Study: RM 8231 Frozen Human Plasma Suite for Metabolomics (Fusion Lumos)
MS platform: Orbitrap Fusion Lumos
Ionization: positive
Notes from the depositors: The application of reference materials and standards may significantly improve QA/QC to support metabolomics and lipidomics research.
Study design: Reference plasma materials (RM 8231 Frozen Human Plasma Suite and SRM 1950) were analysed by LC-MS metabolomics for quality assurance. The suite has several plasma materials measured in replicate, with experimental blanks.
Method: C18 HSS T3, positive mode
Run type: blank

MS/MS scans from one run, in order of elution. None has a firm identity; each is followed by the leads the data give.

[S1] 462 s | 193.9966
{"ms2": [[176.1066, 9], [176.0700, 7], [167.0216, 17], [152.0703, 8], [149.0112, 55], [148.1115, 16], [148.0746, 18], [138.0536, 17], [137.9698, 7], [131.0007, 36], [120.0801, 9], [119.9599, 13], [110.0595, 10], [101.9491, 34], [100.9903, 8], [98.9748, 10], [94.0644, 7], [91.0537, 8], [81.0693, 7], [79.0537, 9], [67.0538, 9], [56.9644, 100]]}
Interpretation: Reads as calcium adduct ion (CaC3H8NO6+). (p = 0.74)

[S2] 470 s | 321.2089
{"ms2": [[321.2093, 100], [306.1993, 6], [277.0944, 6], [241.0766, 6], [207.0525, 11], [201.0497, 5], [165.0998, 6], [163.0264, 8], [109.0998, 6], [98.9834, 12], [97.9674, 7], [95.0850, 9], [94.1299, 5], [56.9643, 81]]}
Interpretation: Fragments with one fitting formula: 109.0998 C8H13+, 95.0850 C7H11+.

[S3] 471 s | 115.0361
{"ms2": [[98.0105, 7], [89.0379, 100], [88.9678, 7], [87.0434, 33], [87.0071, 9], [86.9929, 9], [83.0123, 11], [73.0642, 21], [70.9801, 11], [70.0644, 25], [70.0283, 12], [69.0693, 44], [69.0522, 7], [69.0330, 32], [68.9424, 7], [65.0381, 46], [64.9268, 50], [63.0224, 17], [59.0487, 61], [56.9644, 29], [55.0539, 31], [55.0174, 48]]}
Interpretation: Fragments with one fitting formula: 70.0283 C3H4NO+, 59.0487 C3H7O+.

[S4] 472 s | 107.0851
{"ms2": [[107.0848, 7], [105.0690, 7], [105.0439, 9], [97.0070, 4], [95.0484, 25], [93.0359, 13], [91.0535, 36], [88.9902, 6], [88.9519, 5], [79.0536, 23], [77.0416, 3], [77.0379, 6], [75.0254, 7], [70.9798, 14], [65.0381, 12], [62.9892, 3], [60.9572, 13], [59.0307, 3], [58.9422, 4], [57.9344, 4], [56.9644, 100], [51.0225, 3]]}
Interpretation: Ion formula C8H11+; adduct and structure open. Another ion of the same compound would help confirm this. Some main peaks are unassigned, so the spectrum may be mixed.

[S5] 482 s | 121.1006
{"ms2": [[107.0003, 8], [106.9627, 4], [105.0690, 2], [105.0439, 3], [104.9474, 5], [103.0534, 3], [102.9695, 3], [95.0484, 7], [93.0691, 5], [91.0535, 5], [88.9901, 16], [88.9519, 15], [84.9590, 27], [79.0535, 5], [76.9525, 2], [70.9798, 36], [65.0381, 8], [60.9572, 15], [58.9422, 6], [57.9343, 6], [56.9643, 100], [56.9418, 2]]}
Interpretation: Ion formula C9H13+; adduct and structure open. Possibly formed in the source. Some main peaks are unassigned, so the spectrum may be mixed.

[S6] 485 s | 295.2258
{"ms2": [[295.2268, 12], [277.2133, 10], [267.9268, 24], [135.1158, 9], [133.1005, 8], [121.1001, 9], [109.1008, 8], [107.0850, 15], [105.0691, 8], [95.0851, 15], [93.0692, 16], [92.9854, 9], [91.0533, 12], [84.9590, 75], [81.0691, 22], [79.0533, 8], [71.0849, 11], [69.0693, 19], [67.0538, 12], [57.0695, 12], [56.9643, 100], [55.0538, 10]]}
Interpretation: Ion formula probably C18H31O3+. Some main peaks are unassigned, so the spectrum may be mixed.

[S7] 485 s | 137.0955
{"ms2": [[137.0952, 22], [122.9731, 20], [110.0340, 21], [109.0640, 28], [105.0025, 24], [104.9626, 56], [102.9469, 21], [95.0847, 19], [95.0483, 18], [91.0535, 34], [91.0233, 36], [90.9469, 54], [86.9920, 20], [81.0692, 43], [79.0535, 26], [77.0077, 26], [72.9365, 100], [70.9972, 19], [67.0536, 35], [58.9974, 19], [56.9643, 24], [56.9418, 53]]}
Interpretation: Ion formula probably C9H13O+. This spectrum alone may not be enough to confirm it. Some main peaks are unassigned, so the spectrum may be mixed.

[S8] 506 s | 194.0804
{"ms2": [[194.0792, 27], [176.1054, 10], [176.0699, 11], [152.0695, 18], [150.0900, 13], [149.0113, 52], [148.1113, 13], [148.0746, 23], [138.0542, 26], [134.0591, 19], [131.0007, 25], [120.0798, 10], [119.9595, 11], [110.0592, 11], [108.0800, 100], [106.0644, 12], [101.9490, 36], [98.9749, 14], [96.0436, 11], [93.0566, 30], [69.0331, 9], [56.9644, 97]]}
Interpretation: C10H12NO3+; most likely C10H11NO3 as [M+H]+. No structure assigned. (p = 0.83).
Peak assignments: 69.0331 C4H5O+ | 93.0566 C6H7N+• | 96.0436 C5H6NO+ | 106.0644 C7H8N+ | 108.0800 C7H10N+ | 110.0592 C6H8NO+ | 120.0798 C8H10N+ | 134.0591 C8H8NO+ | 138.0542 C7H8NO2+ | 148.0746 C9H10NO+ | 150.0900 C9H12NO+ | 152.0695 C8H10NO2+ | 176.0699 C10H10NO2+ | 194.0792 precursor
Ranked candidates for C10H11NO3 [M+H]+: 0.11 4-acetamido-2-methylbenzoic acid, CC(=O)Nc1ccc(C(=O)O)c(C)c1 | 0.89 none of these

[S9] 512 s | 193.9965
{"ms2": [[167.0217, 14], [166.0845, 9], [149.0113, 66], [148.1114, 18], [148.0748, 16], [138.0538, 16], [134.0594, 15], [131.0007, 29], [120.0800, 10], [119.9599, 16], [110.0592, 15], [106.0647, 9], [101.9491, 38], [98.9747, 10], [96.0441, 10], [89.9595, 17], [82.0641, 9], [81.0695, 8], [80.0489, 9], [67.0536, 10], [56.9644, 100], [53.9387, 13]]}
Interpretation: Reads as calcium adduct ion (CaC3H8NO6+). (p = 0.74)

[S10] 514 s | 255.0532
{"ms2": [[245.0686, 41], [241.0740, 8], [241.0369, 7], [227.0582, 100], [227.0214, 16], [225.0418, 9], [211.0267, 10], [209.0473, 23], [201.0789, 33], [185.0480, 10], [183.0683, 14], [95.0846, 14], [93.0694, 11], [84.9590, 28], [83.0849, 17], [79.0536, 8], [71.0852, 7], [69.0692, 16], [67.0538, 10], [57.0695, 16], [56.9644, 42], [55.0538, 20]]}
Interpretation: Precursor loses CO to 227.0582, C2H4 to 227.0214, CH2O2 to 209.0473. Fragments with one fitting formula: 95.0846 C7H11+, 93.0694 C7H9+, 83.0849 C6H11+, 79.0536 C6H7+, 71.0852 C5H11+, 69.0692 C5H9+, 67.0538 C5H7+, 57.0695 C4H9+, 55.0538 C4H7+.

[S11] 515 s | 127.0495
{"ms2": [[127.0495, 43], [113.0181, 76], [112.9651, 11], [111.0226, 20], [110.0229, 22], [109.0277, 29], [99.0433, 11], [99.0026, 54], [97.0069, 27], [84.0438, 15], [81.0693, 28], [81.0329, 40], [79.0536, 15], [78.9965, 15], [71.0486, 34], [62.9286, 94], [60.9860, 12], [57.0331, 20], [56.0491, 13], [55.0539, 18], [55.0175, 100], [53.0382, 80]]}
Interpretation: Ion formula C5H7N2O2+; adduct and structure open.

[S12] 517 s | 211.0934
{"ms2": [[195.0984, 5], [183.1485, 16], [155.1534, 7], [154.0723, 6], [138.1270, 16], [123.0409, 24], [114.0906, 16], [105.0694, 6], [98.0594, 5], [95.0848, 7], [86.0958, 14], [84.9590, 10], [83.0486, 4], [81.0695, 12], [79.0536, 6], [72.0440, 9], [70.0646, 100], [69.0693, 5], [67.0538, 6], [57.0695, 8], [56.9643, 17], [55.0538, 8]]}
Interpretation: Fragments with one fitting formula: 95.0848 C7H11+, 81.0695 C6H9+, 72.0440 C3H6NO+, 70.0646 C4H8N+, 69.0693 C5H9+, 67.0538 C5H7+, 57.0695 C4H9+, 55.0538 C4H7+. Often a marker: 70.0646 (proline immonium); isomers are possible.

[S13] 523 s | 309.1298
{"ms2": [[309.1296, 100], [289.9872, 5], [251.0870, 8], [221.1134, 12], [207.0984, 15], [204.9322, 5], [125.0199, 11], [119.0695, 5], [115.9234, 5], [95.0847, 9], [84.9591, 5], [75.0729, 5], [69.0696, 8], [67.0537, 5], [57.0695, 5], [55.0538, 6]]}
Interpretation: Ion formula probably C14H22NaO6+. (p = 0.87).
Peak assignments: 55.0538 C4H7+ | 57.0695 C4H9+ | 67.0537 C5H7+ | 69.0696 C5H9+ | 95.0847 C7H11+ | 119.0695 C5H11O3+ | 125.0199 C4H6NaO3+ | 207.0984 C10H16NaO3+ | 221.1134 C11H18NaO3+ | 251.0870 C11H16NaO5+ | 309.1296 precursor

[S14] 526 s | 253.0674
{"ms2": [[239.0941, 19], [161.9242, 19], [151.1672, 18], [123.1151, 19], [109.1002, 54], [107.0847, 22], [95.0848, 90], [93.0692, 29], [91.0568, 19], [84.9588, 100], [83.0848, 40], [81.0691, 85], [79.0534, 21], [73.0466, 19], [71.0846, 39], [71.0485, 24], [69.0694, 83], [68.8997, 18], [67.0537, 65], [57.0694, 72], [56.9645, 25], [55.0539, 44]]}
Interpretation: Fragments with one fitting formula: 95.0848 C7H11+, 93.0692 C7H9+, 83.0848 C6H11+, 81.0691 C6H9+, 79.0534 C6H7+, 71.0846 C5H11+, 71.0485 C4H7O+, 69.0694 C5H9+, 67.0537 C5H7+, 57.0694 C4H9+, 55.0539 C4H7+.

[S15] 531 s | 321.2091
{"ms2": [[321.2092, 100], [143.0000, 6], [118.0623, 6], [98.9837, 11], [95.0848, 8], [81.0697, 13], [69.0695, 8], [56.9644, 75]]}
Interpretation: Fragments with one fitting formula: 95.0848 C7H11+, 81.0697 C6H9+, 69.0695 C5H9+.

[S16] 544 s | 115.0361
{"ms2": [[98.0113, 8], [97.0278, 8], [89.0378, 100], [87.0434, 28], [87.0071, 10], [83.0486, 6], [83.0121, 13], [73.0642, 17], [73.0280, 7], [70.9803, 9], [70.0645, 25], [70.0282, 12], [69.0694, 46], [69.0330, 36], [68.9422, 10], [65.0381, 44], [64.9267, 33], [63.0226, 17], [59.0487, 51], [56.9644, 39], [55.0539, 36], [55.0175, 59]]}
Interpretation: Fragments with one fitting formula: 73.0280 C3H5O2+, 70.0282 C3H4NO+, 59.0487 C3H7O+.

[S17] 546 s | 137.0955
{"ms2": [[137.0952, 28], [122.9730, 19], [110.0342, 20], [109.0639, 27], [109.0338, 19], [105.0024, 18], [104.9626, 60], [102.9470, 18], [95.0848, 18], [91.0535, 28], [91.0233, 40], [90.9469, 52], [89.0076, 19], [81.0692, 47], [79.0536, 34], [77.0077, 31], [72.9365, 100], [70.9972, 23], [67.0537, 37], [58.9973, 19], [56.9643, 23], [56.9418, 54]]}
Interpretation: Ion formula probably C9H13O+. This spectrum alone may not be enough to confirm it. Some main peaks are unassigned, so the spectrum may be mixed.

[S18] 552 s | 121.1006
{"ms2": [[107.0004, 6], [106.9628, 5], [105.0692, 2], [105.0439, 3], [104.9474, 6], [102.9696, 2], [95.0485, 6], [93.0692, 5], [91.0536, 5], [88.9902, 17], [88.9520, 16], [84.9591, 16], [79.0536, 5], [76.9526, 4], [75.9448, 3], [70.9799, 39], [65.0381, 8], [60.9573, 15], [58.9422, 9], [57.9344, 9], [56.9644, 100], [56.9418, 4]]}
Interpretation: Ion formula C9H13+; adduct and structure open. Possibly formed in the source. Some main peaks are unassigned, so the spectrum may be mixed.

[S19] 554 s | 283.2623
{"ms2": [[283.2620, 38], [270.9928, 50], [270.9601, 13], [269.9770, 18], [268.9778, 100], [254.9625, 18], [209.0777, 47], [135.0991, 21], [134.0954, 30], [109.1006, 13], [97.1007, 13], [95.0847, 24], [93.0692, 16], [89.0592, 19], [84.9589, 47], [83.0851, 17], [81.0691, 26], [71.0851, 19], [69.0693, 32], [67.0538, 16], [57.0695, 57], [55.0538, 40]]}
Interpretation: Ion formula C18H35O2+; adduct and structure open.

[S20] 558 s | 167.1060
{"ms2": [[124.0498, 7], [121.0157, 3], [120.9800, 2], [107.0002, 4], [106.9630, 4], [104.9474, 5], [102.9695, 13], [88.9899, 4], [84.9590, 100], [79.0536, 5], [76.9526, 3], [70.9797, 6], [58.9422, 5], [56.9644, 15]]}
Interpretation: C10H15O2+; most likely C10H14O2 as [M+H]+. No structure assigned. Some main peaks are unassigned, so the spectrum may be mixed.

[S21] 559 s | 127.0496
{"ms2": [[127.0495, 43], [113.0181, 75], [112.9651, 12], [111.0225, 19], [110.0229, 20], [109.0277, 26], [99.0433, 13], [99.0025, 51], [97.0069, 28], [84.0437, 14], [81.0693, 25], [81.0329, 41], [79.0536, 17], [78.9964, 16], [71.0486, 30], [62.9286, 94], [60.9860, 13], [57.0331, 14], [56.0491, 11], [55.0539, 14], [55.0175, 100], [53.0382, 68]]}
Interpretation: Ion formula probably C5H7N2O2+. This spectrum alone may not be enough to confirm it.

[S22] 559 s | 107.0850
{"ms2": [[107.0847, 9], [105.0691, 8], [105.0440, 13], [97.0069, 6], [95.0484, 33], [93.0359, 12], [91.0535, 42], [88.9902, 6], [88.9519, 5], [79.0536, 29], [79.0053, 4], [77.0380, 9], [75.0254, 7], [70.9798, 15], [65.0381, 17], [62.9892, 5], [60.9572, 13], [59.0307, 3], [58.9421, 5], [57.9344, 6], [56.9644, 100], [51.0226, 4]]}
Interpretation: Ion formula C8H11+; adduct and structure open. Possibly formed in the source. Some main peaks are unassigned, so the spectrum may be mixed.
